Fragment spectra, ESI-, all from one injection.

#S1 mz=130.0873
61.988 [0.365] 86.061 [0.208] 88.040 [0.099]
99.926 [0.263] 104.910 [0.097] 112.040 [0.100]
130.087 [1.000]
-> The ion is C6H12NO2-. tR 10.3 min. Energy setting: 57.

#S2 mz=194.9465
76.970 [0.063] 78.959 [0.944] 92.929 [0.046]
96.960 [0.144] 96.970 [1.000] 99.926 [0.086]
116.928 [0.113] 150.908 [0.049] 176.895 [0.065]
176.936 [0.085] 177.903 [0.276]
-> Reads as inorganic or metal-containing ion. The spectrum may be mixed. tR 10.3 min. Energy setting: 57.

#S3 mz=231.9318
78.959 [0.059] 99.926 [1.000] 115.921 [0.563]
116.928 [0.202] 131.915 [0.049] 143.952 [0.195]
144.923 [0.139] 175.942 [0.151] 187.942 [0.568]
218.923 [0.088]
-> Reads as inorganic or metal-containing ion. tR 10.3 min. Energy setting: 57.

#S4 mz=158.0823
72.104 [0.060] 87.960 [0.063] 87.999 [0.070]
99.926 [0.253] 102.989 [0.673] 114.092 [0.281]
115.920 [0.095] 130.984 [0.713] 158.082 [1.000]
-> Ion C7H12NO3-, likely [M-H]- of C7H13NO3; structure open. Much of the strong signal is not assigned to this ion. tR 10.2 min. Energy setting: 57.

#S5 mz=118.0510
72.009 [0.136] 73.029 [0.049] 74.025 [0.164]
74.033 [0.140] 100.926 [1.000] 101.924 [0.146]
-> Formula: undetermined. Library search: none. The spectrum may be mixed. tR 10.3 min. Energy setting: 57.

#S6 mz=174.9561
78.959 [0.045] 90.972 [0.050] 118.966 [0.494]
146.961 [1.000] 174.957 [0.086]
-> Probably not a sample metabolite as such: calcium adduct ion, CaC3H3O6-. tR 10.3 min. Energy setting: 57.

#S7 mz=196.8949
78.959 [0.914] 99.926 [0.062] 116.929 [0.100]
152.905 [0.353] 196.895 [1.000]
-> Reads as inorganic or metal-containing ion. A better scan would help confirm this. tR 10.3 min. Energy setting: 57.

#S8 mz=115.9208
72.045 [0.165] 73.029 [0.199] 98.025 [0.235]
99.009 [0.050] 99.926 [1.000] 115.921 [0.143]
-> Formula: undetermined. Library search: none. tR 10.3 min. Energy setting: 57.

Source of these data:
Source given for the study: Eggerthella lenta
Acquired on: Thermo Q Exactive HF hybrid Orbitrap
Sample metadata: strain: 2243; material: Bacterial culture supernatant; arg group: R
Title: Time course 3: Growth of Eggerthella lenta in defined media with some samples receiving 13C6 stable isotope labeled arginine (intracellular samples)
